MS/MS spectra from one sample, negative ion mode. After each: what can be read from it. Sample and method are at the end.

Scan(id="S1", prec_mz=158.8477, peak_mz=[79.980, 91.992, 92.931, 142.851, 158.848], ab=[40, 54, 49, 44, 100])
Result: Likely inorganic or metal-containing ion. Estimated probability 0.65. Observed at 1482 s. CE 53.

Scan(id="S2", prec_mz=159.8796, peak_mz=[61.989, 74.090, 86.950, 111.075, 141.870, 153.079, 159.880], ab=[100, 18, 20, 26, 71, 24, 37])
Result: Mass differences fit H2O to 141.870. Formula: undetermined. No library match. Observed at 1714 s. CE 53.

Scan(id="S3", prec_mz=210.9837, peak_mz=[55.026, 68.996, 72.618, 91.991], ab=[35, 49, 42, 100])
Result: Ion formula probably C4HF6O3-. Another ion of the same compound would help confirm this. Estimated probability 0.56. Observed at 1752 s. CE 53.
Peak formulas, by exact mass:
  68.996: CF3-

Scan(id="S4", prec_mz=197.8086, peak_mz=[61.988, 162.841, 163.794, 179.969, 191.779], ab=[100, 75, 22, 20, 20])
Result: Likely inorganic or metal-containing ion. Estimated probability 0.65. Observed at 1758 s. CE 53.

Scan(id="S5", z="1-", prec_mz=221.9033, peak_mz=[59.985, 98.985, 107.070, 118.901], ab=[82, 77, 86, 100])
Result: Likely inorganic or metal-containing ion. Estimated probability 0.65. Observed at 1771 s. CE 53.

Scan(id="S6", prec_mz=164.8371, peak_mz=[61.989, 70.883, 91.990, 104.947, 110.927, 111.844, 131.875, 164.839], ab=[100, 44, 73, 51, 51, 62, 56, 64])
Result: Likely inorganic or metal-containing ion. Estimated probability 0.65. The spectrum may be mixed. Observed at 1826 s. CE 53.

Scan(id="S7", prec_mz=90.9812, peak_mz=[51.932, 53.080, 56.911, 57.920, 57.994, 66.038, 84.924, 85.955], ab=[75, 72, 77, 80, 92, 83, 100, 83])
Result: Likely inorganic or metal-containing ion. Estimated probability 0.65. The spectrum may be mixed. Observed at 1832 s. CE 53.

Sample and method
Source: Mus musculus
Instrument: Thermo Q Exactive Orbitrap
Study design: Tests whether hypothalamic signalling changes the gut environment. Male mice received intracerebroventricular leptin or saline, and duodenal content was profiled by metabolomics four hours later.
Time: 4 h after injection
Treatment: intracerebroventricular leptin
Dose: 3 µg per mouse
Material: duodenum intestinal content
This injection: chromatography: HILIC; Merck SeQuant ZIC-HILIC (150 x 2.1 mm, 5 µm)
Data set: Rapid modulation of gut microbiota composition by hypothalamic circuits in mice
